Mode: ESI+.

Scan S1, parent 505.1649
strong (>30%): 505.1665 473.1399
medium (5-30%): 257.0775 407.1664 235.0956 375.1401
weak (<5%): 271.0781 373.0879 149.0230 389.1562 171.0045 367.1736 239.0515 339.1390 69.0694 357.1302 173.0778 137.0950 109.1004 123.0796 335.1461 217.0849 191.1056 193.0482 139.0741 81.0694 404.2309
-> Ion C23H30NaO11+, likely [M+Na]+ of C23H30O11; structure open. RT 848 s.
Assigned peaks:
505.1665: precursor
473.1399: C22H26NaO10+ (CH4O lost)
407.1664: C19H28NaO8+ (C4H2O3 lost)
389.1562: C19H26NaO7+
375.1401: C18H24NaO7+
373.0879: C17H18NaO8+
367.1736: C19H27O7+
271.0781: C10H16NaO7+
257.0775: C13H14NaO4+
239.0515: C9H12NaO6+
235.0956: C13H15O4+
149.0230: C8H5O3+

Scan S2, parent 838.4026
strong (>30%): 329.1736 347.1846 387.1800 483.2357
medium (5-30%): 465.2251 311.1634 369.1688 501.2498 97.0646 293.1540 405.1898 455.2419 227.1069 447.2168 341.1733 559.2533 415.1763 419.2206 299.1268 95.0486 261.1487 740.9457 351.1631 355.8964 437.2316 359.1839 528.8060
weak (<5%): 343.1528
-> Fragments with one fitting formula: 97.0646 C6H9O+, 95.0486 C6H7O+. RT 449 s.

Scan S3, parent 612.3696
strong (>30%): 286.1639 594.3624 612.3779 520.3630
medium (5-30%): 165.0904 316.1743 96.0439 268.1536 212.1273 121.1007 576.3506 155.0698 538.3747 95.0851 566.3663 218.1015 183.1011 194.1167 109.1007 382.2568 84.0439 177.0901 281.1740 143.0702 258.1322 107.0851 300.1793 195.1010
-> Best ion formula, uncertain: C32H54NO10+. RT 767 s.
Assigned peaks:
612.3779: precursor
594.3624: C32H52NO9+ (H2O lost)
576.3506: C32H50NO8+ (2 H2O lost)
566.3663: C31H52NO8+ (CH2O2 lost)
382.2568: C21H36NO5+
316.1743: C15H26NO6+
300.1793: C15H26NO5+
286.1639: C14H24NO5+
281.1740: C16H25O4+
268.1536: C14H22NO4+
258.1322: C12H20NO5+
218.1015: C9H16NO5+
212.1273: C11H18NO3+
195.1010: C11H15O3+
194.1167: C11H16NO2+
183.1011: C10H15O3+
177.0901: C11H13O2+
165.0904: C10H13O2+
155.0698: C8H11O3+
143.0702: C7H11O3+
121.1007: C9H13+
109.1007: C8H13+
107.0851: C8H11+
96.0439: C5H6NO+
95.0851: C7H11+
84.0439: C4H6NO+

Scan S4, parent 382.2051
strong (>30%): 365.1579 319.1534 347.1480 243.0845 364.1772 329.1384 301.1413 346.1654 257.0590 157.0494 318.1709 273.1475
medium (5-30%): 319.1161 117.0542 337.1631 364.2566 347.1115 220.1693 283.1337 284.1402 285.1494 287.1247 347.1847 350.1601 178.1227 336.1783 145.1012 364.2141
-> Fragments with one fitting formula: 157.0494 C7H9O4+, 117.0542 C5H9O3+. RT 495 s.

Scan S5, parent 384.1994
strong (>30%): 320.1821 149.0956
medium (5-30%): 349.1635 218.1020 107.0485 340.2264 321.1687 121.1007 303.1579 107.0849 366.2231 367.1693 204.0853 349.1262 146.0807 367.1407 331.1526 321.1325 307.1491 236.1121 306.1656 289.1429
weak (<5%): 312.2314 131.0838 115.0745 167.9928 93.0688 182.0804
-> Best ion formula, uncertain: C19H30NO7+. RT 536 s.
Assigned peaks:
349.1635: C19H25O6+ (H2O + NH3 lost)
331.1526: C19H23O5+ (2 H2O + NH3 lost)
321.1687: C18H25O5+ (CH5NO2 lost)
321.1325: C17H21O6+ (C2H9NO lost)
303.1579: C18H23O4+ (CH7NO3 lost)
289.1429: C17H21O4+ (C2H9NO3 lost)
236.1121: C9H18NO6+
218.1020: C9H16NO5+
204.0853: C8H14NO5+
149.0956: C10H13O+
146.0807: C6H12NO3+
121.1007: C9H13+
107.0849: C8H11+
107.0485: C7H7O+

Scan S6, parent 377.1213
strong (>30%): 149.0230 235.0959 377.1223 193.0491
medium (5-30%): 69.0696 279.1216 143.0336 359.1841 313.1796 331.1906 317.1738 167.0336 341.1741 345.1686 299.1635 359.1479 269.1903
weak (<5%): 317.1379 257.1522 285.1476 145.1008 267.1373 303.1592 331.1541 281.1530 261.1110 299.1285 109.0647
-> Best ion formula, uncertain: C19H21O8+. RT 685 s.
Assigned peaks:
377.1223: precursor
279.1216: C15H19O5+ (C4H2O3 lost)
261.1110: C15H17O4+
235.0959: C13H15O4+
193.0491: C10H9O4+
167.0336: C8H7O4+
149.0230: C8H5O3+
145.1008: C11H13+
143.0336: C6H7O4+
109.0647: C7H9O+
69.0696: C5H9+

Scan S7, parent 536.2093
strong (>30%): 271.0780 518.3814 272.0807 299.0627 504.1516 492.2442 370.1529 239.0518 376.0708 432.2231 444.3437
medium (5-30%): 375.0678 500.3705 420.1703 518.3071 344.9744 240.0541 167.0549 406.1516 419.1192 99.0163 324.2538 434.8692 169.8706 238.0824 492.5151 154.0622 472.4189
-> Ion formula C26H34NO11+; adduct and structure open. This scan alone may not settle the call. RT 813 s.

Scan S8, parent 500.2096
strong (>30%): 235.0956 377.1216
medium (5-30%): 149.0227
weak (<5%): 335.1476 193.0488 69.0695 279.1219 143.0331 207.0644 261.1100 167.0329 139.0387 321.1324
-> Ion C23H34NO11+, likely [M+NH4]+ of C23H30O11; structure open. Another ion of the same compound would help confirm this. RT 848 s.
Assigned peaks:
335.1476: C18H23O6+
235.0956: C13H15O4+
149.0227: C8H5O3+

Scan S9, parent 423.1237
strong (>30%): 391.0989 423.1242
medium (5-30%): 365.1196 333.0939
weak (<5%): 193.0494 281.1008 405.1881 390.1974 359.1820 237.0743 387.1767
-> Ion C18H24NaO10+, likely [M+Na]+ of C18H24O10; structure open. RT 607 s.
Assigned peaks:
423.1242: precursor
391.0989: C17H20NaO9+ (CH4O lost)
365.1196: C16H22NaO8+ (C2H2O2 lost)
333.0939: C15H18NaO7+ (C3H6O3 lost)
Possible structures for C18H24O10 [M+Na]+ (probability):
COC(=O)C1=C(O)C(C(=O)OC)C2(O)C(C(=O)OC)C(C)CC1C2C(=O)OC: 25%
other: 75%

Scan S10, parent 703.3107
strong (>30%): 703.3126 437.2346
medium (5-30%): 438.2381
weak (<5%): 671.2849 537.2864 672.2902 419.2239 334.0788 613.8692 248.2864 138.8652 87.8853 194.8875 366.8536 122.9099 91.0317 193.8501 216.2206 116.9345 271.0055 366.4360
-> Ion C31H52NaO16+, likely [M+Na]+ of C31H52O16; structure open. Another ion of the same compound would help confirm this. RT 607 s.
Assigned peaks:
703.3126: precursor
671.2849: C30H48NaO15+ (CH4O lost)
437.2346: C18H38NaO10+

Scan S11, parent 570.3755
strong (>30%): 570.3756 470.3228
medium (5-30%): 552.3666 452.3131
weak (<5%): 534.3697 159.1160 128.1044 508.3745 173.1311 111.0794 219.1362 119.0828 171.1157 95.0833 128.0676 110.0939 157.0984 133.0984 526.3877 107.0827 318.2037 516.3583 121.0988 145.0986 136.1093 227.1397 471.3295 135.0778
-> Ion formula C34H52NO6+; adduct and structure open. RT 630 s.

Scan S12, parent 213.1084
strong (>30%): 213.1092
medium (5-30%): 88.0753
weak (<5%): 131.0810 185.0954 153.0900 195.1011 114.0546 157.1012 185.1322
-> Unknown. RT 433 s.

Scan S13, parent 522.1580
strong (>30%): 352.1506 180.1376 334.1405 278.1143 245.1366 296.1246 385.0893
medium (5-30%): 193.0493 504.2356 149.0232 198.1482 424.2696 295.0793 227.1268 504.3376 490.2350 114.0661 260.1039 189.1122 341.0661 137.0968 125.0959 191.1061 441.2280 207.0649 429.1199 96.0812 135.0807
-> Ion formula C24H28NO12+; adduct and structure open. This scan alone may not settle the call. RT 686 s.
Assigned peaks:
385.0893: C20H17O8+
352.1506: C18H24O7+•
334.1405: C18H22O6+•
296.1246: C15H20O6+•
295.0793: C14H15O7+
278.1143: C15H18O5+•
260.1039: C15H16O4+•
245.1366: C12H21O5+
227.1268: C12H19O4+
207.0649: C11H11O4+
198.1482: C11H20NO2+
193.0493: C10H9O4+
191.1061: C12H15O2+
189.1122: C9H17O4+
180.1376: C11H18NO+
149.0232: C8H5O3+
135.0807: C9H11O+
125.0959: C8H13O+

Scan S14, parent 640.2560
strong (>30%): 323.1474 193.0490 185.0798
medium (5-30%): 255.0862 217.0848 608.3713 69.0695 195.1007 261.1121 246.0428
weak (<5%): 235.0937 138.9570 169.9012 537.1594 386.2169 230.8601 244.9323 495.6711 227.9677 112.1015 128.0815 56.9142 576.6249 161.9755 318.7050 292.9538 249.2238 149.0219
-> Ion C30H42NO14+, likely [M+NH4]+ of C30H38O14; structure open. RT 945 s.
Assigned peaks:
537.1594: C25H29O13+
386.2169: C19H32NO7+
323.1474: C17H23O6+
261.1121: C15H17O4+
255.0862: C12H15O6+
217.0848: C13H13O3+
195.1007: C11H15O3+
193.0490: C10H9O4+
185.0798: C9H13O4+
69.0695: C5H9+

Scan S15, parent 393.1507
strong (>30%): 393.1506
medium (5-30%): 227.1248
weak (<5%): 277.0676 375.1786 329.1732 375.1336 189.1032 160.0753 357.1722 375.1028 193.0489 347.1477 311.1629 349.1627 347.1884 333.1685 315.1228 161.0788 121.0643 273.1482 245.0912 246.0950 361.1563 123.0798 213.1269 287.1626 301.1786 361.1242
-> Ion formula C18H26NaO8+; adduct and structure open. Another ion of the same compound would help confirm this. RT 586 s.

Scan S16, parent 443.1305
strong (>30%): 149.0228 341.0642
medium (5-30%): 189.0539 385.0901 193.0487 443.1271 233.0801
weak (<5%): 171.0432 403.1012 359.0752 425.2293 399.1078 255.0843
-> Best ion formula, uncertain: C23H23O9+. RT 768 s.
Assigned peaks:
443.1271: precursor
385.0901: C20H17O8+ (C3H6O lost)
341.0642: C18H13O7+
233.0801: C13H13O4+
193.0487: C10H9O4+
189.0539: C11H9O3+
149.0228: C8H5O3+

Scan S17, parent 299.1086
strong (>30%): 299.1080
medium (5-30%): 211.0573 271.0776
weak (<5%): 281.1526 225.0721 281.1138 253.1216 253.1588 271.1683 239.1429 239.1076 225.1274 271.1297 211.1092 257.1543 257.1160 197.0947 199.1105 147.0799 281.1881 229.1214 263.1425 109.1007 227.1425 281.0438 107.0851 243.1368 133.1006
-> [M+Na]+ of C12H20O7; best candidate, uncertain: Triethyl citrate, CCOC(=O)CC(O)(CC(=O)OCC)C(=O)OCC. RT 582 s.

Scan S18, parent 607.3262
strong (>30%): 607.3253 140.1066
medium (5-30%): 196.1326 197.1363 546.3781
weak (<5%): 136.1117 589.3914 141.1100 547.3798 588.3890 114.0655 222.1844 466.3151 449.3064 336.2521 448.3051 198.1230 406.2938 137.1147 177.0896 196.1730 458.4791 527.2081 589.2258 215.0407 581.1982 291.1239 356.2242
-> Ion formula C27H52NaO13+; adduct and structure open. Another ion of the same compound would help confirm this. RT 634 s.

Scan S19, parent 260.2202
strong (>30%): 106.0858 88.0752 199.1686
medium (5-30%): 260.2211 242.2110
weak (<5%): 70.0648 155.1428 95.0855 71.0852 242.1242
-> Likely N,N-bis(2-hydroxyethyl)decanamide, CCCCCCCCCC(=O)N(CCO)CCO (C14H29NO3, [M+H]+). Likely class: Fatty Acyls. RT 766 s.
Assigned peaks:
260.2211: precursor
242.2110: C14H28NO2+ (H2O lost)
199.1686: C12H23O2+ (C2H7NO lost)
106.0858: C4H12NO2+ (*N(CCO)CCO)
88.0752: C4H10NO+
Possible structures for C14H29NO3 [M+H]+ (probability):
N,N-bis(2-hydroxyethyl)decanamide, CCCCCCCCCC(=O)N(CCO)CCO: 77%
other: 23%

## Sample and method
Source given for the study: environmental samples
Instrument: LTQ Orbitrap Elite
Material: bulk seawater dissolved organic matter
Extract: solid phase extraction, PPL 200 mg
Study: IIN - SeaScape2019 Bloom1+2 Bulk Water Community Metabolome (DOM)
